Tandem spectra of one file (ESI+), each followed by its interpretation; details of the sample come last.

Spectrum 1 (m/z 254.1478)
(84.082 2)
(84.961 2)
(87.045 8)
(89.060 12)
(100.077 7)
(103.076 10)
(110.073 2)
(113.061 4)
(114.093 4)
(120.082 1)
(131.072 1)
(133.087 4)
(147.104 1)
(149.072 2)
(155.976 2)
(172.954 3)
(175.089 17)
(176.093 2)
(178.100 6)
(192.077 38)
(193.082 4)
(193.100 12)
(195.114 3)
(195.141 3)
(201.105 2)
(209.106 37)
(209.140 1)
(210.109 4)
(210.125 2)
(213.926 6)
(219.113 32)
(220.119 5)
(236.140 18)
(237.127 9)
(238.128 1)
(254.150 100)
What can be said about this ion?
Precursor loses H2O + NH3 to 219.113. Candidate ion formulas, none certain: C12H20N3O3+ 0.62. Top candidate: [M+H]+ of C12H19N3O3. Under C12H20N3O3+: fragment formulas: 236.140 C12H18N3O2+, 219.113 C12H15N2O2+, 210.125 C10H16N3O2+, 201.105 C12H13N2O+, 195.114 C10H15N2O2+, 192.077 C9H10N3O2+, 175.089 C10H11N2O+, 149.072 C8H9N2O+, 114.093 C6H12NO+, 113.061 C6H9O2+, 103.076 C5H11O2+, 100.077 C5H10NO+, 87.045 C4H7O2+, 84.082 C5H10N+. Retention time: 29 s.

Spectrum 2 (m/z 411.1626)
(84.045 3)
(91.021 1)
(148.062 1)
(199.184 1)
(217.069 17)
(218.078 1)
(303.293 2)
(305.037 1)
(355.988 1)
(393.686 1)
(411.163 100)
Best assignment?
Tentatively 1,4,7,14,17-pentaoxacyclotricosane-8,13,18,23-tetrone, O=C1CCCCC(=O)OCCOC(=O)CCCCC(=O)OCCOCCO1 (C18H28O9, [M+Na]+). Another ion of the same compound would help confirm this. Confidence 0.60. Retention time: 32 s.

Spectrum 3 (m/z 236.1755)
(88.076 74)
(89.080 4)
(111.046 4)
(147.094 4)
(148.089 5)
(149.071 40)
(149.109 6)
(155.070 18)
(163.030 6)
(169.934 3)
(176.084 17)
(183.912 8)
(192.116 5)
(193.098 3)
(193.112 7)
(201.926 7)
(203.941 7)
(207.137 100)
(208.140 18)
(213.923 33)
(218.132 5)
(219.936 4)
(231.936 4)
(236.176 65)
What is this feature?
Small ions: 88.076 C4H10NO+. Candidate ion formulas, none certain: C13H22N3O+ 0.19. Retention time: 33 s.

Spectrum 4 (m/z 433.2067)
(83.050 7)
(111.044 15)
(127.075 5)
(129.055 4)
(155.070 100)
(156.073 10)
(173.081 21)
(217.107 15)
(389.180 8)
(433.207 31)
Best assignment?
Tentatively 1,4,7,14,17,20-hexaoxacyclohexacosane-8,13,21,26-tetrone, O=C1CCCCC(=O)OCCOCCOC(=O)CCCCC(=O)OCCOCCO1 (C20H32O10, [M+H]+). Class: Carboxylic acids and derivatives. Confidence 0.67. Retention time: 38 s.
Assigned peaks: 83.050: C5H7O+; 111.044: C6H7O2+; 127.075: C7H11O2+; 129.055: C6H9O3+; 173.081: C8H13O4+; 217.107: C10H17O5+; 389.180: C18H29O9+ (loss of C2H4O); 433.207: C20H33O10+ precursor
Candidates for C20H32O10 [M+H]+, with the chance of each: 1,4,7,14,17,20-hexaoxacyclohexacosane-8,13,21,26-tetrone, O=C1CCCCC(=O)OCCOCCOC(=O)CCCCC(=O)OCCOCCO1: 0.67; none of these: 0.33

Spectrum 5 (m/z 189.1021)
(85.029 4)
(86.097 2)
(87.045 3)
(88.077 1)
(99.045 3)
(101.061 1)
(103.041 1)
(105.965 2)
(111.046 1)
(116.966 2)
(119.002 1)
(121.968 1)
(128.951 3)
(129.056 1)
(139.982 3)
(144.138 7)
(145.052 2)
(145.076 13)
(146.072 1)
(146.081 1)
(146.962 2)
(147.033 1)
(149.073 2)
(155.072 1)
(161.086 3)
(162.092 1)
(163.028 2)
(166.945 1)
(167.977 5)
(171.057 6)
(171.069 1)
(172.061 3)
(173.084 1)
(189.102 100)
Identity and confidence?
Ion C11H13N2O+, likely [M+H]+ of C11H12N2O; structure open. Retention time: 33 s.

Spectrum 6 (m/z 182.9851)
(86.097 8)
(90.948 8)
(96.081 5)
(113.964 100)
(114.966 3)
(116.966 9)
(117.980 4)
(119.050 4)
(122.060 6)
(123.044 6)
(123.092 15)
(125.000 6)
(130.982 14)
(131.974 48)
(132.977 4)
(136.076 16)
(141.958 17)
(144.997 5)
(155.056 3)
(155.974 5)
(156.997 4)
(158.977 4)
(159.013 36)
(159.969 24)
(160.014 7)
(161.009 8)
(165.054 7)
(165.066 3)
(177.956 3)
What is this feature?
Reads as inorganic or metal-containing ion. Confidence 0.80. Retention time: 30 s.

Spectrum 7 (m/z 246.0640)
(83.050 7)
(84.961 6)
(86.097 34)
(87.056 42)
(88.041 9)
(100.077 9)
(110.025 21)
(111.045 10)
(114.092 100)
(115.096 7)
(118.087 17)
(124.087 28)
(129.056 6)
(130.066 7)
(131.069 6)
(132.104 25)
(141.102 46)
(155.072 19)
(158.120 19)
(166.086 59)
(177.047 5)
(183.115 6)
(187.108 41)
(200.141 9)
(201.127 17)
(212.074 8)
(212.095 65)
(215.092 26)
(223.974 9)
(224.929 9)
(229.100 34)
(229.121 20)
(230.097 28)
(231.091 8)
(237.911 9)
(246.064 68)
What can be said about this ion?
Small ions: 118.087 C5H12NO2+, 88.041 C3H6NO2+, 87.056 C3H7N2O+, 86.097 C5H12N+. Often a marker: 86.097 (leucine or isoleucine immonium); isomers are possible. Retention time: 37 s.

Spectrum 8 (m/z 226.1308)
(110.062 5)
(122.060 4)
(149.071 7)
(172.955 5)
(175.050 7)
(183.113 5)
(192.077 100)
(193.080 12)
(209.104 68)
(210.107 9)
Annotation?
Tentative composition C9H16N5O2+. Much of the strong signal is not assigned to this ion. Retention time: 31 s.

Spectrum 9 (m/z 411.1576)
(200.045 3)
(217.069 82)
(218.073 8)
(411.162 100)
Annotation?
Candidate ion formulas, none certain: C20H28O7P+ 0.24. Retention time: 38 s.

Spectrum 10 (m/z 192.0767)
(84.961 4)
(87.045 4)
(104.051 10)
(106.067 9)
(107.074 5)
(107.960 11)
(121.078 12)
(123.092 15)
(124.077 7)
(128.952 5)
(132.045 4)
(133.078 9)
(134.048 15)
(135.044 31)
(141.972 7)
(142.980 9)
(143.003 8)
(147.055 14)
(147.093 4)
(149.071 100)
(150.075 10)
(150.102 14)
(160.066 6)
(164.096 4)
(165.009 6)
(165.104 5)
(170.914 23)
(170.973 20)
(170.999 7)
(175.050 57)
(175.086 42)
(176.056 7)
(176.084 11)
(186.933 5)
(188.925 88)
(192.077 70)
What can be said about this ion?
Ion C9H10N3O2+, likely [M+H]+ of C9H9N3O2; structure open. Confidence 0.85. Retention time: 28 s.
Assigned peaks: 87.045: C4H7O2+; 104.051: C7H6N+ (loss of C2H4N2O2); 106.067: C7H8N+ (loss of C2H2N2O2); 121.078: C7H9N2+ (loss of C2HNO2); 124.077: C7H10NO+ (loss of C2N2O); 135.044: C8H7O2+ (loss of CH3N3); 147.055: C8H7N2O+ (loss of CH3NO); 149.071: C8H9N2O+ (loss of HNCO); 175.050: C9H7N2O2+ (loss of NH3); 192.077: C9H10N3O2+ precursor

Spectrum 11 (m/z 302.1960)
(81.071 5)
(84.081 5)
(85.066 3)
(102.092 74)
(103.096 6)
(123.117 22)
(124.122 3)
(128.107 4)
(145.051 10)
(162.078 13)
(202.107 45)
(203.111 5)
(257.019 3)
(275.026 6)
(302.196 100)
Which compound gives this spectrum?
Tentatively CC1(C)CC(O)CC(C)(C)N1CCOC(=O)CCC(=O)O (C15H27NO5, [M+H]+). Confidence 0.52. Retention time: 37 s.
Assigned peaks: 81.071: C6H9+; 84.081: C5H10N+; 85.066: C5H9O+; 102.092: C5H12NO+; 123.117: C9H15+; 128.107: C7H14NO+; 145.051: C6H9O4+; 162.078: C6H12NO4+; 202.107: C9H16NO4+; 302.196: C15H28NO5+ precursor
Candidates for C15H27NO5 [M+H]+, with the chance of each: CC1(C)CC(O)CC(C)(C)N1CCOC(=O)CCC(=O)O: 0.52; none of these: 0.48

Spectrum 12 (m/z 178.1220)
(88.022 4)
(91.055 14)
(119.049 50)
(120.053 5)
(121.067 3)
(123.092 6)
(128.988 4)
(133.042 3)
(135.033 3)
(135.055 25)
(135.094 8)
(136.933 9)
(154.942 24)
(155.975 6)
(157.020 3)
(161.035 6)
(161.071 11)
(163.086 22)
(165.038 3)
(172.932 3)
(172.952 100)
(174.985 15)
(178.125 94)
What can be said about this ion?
Tentative composition C11H16NO+. Much of the strong signal is not assigned to this ion. Retention time: 32 s.

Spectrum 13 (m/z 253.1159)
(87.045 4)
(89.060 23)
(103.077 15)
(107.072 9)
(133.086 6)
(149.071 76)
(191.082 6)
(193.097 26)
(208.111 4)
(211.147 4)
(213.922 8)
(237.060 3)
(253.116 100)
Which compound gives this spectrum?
Precursor loses C2H4O2 to 193.097. Small ions: 89.060 C4H9O2+, 87.045 C4H7O2+. Often a marker: 89.060 (polyethylene glycol unit); isomers are possible. Candidate ion formulas, none certain: C12H17N2O4+ 0.13. Retention time: 38 s.

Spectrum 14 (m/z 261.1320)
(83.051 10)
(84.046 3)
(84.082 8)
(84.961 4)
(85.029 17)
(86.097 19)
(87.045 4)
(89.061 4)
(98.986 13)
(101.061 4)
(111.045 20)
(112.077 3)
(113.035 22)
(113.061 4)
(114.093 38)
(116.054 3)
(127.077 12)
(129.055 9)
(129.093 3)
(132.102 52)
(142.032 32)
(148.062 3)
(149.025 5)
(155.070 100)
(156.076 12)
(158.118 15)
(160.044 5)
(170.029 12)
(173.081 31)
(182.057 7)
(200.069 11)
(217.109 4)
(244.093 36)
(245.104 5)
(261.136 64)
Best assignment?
Small ions: 86.097 C5H12N+, 85.029 C4H5O2+, 84.082 C5H10N+. Often a marker: 86.097 (leucine or isoleucine immonium); isomers are possible. Retention time: 30 s.

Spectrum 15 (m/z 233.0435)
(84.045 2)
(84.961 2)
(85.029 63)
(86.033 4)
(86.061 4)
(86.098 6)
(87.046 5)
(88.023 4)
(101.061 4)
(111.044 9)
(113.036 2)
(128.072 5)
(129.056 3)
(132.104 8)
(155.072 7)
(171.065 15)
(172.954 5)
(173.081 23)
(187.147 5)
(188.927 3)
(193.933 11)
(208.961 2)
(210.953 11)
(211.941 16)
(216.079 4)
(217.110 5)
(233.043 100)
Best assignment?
Tentative composition C8H10KN4O2+. Another ion of the same compound would help confirm this. Retention time: 39 s.

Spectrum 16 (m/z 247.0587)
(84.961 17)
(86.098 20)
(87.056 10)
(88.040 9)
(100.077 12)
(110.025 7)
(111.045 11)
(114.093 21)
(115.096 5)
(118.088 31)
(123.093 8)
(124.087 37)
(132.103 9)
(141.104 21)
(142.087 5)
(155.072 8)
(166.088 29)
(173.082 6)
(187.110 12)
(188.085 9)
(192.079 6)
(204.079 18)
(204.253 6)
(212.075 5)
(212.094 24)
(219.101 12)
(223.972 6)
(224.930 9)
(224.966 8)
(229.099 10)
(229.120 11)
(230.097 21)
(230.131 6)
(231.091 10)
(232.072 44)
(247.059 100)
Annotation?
Small ions: 118.088 C5H12NO2+, 114.093 C6H12NO+, 110.025 C5H4NO2+, 88.040 C3H6NO2+, 87.056 C3H7N2O+, 86.098 C5H12N+. Often a marker: 86.098 (leucine or isoleucine immonium); isomers are possible. Retention time: 35 s.

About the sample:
Sample origin: Homo sapiens
Instrument: Q Exactive
Study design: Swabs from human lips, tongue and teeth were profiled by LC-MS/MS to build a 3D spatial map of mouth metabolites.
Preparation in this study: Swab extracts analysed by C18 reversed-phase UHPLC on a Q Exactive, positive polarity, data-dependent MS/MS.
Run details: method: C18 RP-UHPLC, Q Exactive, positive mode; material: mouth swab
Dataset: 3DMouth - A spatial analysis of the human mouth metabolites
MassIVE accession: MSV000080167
